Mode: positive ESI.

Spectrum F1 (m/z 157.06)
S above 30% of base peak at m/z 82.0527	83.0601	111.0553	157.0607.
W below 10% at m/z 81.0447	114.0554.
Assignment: Fragments with one fitting formula: 111.0553 C5H7N2O+, 83.0601 C4H7N2+. No formula scored well. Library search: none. Eluted at 9.9 min.

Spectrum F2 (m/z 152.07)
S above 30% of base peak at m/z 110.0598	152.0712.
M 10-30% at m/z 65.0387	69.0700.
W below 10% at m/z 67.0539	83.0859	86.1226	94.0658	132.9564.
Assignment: Fragments with one fitting formula: 110.0598 C6H8NO+, 83.0859 C6H11+, 69.0700 C5H9+, 67.0539 C5H7+, 65.0387 C5H5+. No formula scored well. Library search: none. Eluted at 10.0 min.

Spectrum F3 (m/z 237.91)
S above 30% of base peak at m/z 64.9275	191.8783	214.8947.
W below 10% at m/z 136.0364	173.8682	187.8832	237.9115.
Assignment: Reads as inorganic or metal-containing ion. Estimated probability 0.80. Eluted at 10.0 min.

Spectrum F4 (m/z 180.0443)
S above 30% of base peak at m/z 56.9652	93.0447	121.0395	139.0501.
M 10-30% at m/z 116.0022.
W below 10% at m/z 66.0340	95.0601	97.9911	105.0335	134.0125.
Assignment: Probably not a sample metabolite as such: calcium adduct ion, CaC6H10N3O+. This scan alone may not settle the call. Estimated probability 0.88. Eluted at 10.0 min.

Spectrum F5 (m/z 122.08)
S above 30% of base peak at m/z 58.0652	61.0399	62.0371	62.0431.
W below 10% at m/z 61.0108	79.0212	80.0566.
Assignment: Fragments with one fitting formula: 58.0652 C3H8N+. No formula scored well. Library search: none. Eluted at 10.0 min.

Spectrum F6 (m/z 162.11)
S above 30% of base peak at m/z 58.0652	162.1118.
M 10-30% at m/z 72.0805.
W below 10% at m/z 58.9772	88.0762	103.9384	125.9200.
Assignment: Fragments with one fitting formula: 88.0762 C4H10NO+. No formula scored well. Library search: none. Eluted at 10.0 min.

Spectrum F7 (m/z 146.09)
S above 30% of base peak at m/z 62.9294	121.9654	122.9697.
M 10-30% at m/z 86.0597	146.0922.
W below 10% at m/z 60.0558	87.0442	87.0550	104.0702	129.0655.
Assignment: No formula scored well. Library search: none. Eluted at 10.0 min.

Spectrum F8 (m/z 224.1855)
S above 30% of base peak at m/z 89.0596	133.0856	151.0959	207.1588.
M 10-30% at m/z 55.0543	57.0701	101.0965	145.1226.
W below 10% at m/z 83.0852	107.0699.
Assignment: Fragments with one fitting formula: 107.0699 C4H11O3+. No formula scored well. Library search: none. Eluted at 10.0 min.

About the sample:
Organism or sample type: Homo sapiens
MS platform: Q Exactive
Material: urine
Smoking: ExSmoker
Clinical group: resistant hypertension patients
Method: pHILIC, Q Exactive, positive mode MS/MS
Extract: chloroform/methanol/water (1:3:1)
Data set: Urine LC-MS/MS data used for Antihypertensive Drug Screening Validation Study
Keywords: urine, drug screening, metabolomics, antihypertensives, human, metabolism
